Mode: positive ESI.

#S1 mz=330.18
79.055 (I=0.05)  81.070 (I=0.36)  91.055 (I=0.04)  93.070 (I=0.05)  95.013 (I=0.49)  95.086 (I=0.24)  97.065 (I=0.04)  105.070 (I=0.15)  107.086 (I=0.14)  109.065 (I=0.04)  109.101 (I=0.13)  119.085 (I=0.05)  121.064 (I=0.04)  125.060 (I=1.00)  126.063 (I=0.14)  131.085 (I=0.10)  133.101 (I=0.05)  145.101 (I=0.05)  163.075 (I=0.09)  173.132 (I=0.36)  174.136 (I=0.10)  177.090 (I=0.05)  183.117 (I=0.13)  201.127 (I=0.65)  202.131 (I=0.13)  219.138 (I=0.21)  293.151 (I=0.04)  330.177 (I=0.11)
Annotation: Small ions: 145.101 C11H13+, 133.101 C10H13+, 131.085 C10H11+, 125.060 C7H9O2+, 109.101 C8H13+, 107.086 C8H11+, 105.070 C8H9+, 95.086 C7H11+, 95.013 C5H3O2+, 93.070 C7H9+, 81.070 C6H9+. Formula: undetermined. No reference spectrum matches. tR 4.1 min.

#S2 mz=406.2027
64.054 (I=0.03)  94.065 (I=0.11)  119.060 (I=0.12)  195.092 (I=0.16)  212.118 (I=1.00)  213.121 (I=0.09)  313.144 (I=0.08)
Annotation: Small ions: 119.060 C7H7N2+, 94.065 C6H8N+. Formula: undetermined. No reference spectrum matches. tR 4.2 min.

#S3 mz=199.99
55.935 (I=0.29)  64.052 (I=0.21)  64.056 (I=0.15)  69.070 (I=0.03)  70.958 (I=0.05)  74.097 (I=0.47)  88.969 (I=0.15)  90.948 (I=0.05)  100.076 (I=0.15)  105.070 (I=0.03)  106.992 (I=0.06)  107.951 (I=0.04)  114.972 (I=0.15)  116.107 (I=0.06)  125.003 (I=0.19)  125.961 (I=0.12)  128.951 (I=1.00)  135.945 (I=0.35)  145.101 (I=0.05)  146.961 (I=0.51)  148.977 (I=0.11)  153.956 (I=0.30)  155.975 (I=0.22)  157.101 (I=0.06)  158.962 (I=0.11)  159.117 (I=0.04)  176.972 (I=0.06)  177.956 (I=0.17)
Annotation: Probably not a sample metabolite as such: iron adduct ion, FeC4H13O3Cl+. (p = 0.94). tR 4.1 min.

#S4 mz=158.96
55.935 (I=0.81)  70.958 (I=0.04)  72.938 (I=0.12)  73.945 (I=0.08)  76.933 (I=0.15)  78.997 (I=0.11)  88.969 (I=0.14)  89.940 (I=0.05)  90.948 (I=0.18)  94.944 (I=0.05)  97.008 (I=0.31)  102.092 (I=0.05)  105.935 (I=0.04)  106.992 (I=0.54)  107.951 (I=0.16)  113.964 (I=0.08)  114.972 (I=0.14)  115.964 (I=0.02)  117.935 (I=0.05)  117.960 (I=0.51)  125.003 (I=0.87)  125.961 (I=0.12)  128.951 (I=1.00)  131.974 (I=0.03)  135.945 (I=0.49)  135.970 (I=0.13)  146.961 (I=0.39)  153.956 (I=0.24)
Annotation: Likely inorganic or metal-containing ion. (p = 0.80). tR 4.2 min.

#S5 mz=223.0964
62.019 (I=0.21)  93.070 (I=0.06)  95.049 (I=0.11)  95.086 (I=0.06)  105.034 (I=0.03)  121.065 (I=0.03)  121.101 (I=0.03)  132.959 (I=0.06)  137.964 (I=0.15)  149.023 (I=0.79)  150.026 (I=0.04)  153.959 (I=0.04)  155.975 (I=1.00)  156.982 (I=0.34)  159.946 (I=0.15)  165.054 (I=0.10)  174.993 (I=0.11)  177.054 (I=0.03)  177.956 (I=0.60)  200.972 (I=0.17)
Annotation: Small ions: 95.086 C7H11+, 95.049 C6H7O+. Formula: undetermined. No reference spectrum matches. tR 4.2 min.

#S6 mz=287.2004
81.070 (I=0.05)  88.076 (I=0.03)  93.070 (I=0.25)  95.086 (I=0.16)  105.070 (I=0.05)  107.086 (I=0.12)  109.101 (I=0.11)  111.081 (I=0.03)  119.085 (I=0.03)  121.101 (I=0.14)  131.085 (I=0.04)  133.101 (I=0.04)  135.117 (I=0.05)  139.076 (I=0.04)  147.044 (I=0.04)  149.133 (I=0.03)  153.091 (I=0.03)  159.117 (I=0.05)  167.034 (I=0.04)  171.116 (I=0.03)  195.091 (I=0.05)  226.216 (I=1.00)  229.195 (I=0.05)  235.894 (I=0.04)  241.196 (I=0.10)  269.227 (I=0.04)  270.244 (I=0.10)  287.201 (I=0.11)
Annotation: Small ions: 135.117 C10H15+, 109.101 C8H13+, 107.086 C8H11+, 95.086 C7H11+, 93.070 C7H9+, 81.070 C6H9+. Formula: undetermined. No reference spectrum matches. tR 4.1 min.

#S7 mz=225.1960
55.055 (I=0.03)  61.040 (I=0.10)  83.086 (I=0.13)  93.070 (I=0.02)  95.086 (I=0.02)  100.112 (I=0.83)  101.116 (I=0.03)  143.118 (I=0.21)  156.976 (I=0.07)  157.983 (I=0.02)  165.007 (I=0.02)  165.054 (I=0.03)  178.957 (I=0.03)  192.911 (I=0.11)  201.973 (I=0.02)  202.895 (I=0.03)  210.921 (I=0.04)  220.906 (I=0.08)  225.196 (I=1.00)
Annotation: Small ions: 143.118 C7H15N2O+, 100.112 C6H14N+, 83.086 C6H11+. Formula: undetermined. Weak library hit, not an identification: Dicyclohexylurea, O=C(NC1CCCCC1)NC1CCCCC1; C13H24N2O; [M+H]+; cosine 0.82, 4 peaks. tR 4.1 min.

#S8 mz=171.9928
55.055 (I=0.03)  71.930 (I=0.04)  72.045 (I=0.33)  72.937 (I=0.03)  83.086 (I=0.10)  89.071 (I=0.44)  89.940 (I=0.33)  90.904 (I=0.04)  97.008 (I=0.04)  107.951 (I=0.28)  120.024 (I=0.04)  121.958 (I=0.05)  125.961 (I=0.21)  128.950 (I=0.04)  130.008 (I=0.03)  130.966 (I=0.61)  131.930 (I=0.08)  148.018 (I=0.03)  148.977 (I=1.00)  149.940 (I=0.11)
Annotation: Likely inorganic or metal-containing ion. (p = 0.80). tR 4.2 min.

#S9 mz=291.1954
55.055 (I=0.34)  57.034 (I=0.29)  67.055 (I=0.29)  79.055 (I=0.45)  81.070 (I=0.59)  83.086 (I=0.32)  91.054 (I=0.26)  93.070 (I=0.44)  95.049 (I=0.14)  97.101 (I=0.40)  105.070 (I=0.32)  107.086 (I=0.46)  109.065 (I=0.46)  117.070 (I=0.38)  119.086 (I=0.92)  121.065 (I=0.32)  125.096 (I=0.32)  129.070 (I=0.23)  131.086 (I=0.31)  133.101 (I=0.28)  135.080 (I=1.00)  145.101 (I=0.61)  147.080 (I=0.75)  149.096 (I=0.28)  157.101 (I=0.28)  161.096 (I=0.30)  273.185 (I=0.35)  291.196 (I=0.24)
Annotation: Small ions: 161.096 C11H13O+, 157.101 C12H13+, 149.096 C10H13O+, 145.101 C11H13+, 135.080 C9H11O+, 133.101 C10H13+, 131.086 C10H11+, 129.070 C10H9+, 125.096 C8H13O+, 121.065 C8H9O+, 119.086 C9H11+, 117.070 C9H9+, 109.065 C7H9O+, 107.086 C8H11+, 105.070 C8H9+, 97.101 C7H13+, 95.049 C6H7O+, 93.070 C7H9+, 91.054 C7H7+, 83.086 C6H11+, 81.070 C6H9+, 79.055 C6H7+, 67.055 C5H7+. Formula: undetermined. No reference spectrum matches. tR 4.0 min.

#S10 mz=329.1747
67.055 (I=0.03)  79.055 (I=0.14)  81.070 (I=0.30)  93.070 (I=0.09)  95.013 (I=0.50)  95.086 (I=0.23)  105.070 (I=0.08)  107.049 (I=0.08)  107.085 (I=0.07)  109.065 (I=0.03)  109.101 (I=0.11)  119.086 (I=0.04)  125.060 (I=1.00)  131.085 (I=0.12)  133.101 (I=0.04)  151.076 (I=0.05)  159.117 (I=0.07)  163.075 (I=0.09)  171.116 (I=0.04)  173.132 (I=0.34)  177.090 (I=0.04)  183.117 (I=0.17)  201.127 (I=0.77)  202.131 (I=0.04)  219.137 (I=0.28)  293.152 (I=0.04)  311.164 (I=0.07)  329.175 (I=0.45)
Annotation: Small ions: 173.132 C13H17+, 159.117 C12H15+, 151.076 C9H11O2+, 131.085 C10H11+, 125.060 C7H9O2+, 109.101 C8H13+, 107.085 C8H11+, 107.049 C7H7O+, 105.070 C8H9+, 95.086 C7H11+, 95.013 C5H3O2+, 93.070 C7H9+, 81.070 C6H9+, 79.055 C6H7+. Formula: undetermined. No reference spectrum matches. tR 4.1 min.

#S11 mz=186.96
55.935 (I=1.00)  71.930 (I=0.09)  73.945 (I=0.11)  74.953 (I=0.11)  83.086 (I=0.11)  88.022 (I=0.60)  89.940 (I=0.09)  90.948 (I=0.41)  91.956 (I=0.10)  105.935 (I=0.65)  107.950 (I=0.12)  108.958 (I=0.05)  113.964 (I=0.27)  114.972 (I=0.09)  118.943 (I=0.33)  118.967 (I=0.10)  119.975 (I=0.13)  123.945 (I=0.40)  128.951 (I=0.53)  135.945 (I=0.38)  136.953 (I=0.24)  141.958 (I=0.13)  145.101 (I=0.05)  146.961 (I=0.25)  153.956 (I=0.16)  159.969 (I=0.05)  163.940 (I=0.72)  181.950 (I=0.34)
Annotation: Likely inorganic or metal-containing ion. (p = 0.80). tR 4.0 min.

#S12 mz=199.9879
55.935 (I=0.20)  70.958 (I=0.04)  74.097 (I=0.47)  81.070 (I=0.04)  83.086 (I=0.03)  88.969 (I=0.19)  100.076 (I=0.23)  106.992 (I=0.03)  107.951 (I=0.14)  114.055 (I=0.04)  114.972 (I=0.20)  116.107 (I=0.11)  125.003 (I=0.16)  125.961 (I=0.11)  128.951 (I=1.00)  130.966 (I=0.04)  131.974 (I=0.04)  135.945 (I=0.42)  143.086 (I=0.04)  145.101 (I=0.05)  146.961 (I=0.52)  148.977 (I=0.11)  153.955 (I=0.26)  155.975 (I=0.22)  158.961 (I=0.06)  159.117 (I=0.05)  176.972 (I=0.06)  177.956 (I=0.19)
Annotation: Probably not a sample metabolite as such: iron adduct ion, FeC5H8N2O3+. (p = 0.96). tR 4.2 min.

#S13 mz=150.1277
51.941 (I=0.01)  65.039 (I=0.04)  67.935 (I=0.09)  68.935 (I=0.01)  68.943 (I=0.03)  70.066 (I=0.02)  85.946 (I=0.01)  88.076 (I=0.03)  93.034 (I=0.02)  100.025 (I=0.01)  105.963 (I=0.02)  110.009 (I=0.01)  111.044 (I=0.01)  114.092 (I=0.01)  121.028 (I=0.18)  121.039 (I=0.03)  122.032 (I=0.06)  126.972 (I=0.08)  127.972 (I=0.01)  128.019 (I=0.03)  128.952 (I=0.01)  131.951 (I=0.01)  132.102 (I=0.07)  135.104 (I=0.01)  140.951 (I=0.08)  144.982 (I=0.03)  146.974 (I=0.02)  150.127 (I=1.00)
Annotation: Small ions: 70.066 C4H8N+, 65.039 C5H5+. Formula: undetermined. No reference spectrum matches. tR 4.2 min.

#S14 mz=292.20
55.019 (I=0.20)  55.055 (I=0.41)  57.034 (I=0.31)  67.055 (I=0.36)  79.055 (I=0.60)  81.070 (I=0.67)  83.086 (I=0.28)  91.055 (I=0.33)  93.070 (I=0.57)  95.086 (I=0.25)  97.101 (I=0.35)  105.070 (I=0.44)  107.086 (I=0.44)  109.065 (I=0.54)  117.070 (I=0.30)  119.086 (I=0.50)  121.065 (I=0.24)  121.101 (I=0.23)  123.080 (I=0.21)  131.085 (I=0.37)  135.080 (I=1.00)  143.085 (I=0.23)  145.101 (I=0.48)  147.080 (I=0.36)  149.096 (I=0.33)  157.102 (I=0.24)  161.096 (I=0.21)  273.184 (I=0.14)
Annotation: Small ions: 149.096 C10H13O+, 135.080 C9H11O+, 131.085 C10H11+, 123.080 C8H11O+, 121.065 C8H9O+, 109.065 C7H9O+, 107.086 C8H11+, 97.101 C7H13+, 95.086 C7H11+, 93.070 C7H9+, 91.055 C7H7+, 83.086 C6H11+, 81.070 C6H9+, 79.055 C6H7+, 67.055 C5H7+. Formula: undetermined. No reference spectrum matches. tR 4.1 min.

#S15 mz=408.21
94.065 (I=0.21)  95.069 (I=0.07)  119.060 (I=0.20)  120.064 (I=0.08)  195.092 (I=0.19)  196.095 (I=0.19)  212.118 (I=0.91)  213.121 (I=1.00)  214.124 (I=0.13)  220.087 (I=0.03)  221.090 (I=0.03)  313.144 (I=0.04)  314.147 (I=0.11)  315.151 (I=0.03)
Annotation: Small ions: 119.060 C7H7N2+, 94.065 C6H8N+. Formula: undetermined. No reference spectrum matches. tR 4.2 min.

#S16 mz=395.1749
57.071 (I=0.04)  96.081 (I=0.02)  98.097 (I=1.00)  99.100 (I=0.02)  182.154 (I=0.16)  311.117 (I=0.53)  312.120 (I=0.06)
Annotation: Small ions: 98.097 C6H12N+. Formula: undetermined. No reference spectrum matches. tR 4.2 min.

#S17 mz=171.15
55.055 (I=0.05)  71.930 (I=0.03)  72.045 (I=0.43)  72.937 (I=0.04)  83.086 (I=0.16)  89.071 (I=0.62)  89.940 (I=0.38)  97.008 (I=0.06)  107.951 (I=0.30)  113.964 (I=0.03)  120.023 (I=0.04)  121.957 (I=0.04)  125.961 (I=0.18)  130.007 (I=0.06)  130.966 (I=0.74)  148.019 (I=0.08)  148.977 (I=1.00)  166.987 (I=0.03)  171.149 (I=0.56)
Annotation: Small ions: 89.071 C3H9N2O+, 83.086 C6H11+, 72.045 C3H6NO+. Formula: undetermined. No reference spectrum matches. tR 4.1 min.

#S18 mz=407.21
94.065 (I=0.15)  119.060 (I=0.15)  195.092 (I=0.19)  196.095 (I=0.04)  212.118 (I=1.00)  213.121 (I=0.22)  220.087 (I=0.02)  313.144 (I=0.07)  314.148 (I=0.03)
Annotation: Small ions: 119.060 C7H7N2+, 94.065 C6H8N+. Formula: undetermined. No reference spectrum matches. tR 4.2 min.

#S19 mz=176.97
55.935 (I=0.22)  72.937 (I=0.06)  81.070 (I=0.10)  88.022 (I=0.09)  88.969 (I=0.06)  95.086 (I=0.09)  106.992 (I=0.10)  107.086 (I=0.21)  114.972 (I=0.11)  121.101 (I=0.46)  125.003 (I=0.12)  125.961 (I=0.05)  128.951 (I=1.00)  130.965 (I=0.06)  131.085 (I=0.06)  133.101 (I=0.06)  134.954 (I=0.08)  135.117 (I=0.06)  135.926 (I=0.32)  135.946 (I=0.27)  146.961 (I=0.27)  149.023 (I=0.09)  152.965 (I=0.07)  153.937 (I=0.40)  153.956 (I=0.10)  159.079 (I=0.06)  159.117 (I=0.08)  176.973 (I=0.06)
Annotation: Formula: undetermined. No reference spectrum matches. tR 4.1 min.

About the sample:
Species: Euphorbiaceae
MS platform: Q-Exactive Plus
Study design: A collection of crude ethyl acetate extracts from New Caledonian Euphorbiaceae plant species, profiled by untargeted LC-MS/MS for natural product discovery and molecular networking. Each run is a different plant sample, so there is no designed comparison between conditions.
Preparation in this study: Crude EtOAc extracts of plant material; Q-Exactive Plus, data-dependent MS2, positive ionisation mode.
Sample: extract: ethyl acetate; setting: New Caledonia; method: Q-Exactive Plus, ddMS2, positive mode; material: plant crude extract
Data set: New Caledonian Euphorbiaceae part1
